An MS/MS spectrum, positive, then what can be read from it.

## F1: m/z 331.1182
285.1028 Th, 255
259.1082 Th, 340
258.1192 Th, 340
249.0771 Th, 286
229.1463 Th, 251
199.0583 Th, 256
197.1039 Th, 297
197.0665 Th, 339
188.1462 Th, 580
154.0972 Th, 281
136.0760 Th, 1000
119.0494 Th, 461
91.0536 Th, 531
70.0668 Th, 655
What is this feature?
Fragments with one fitting formula: 154.0972 C7H12N3O+. No confident formula. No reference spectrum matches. tR 231 s.

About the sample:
Source given for the study: vinegar
Acquired on: Agilent 5977B,  TripleTOF5600
Material: commercial vinegar
Data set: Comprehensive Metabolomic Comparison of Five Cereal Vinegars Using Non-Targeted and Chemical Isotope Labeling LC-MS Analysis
Keywords: GC-MS, LC-MS
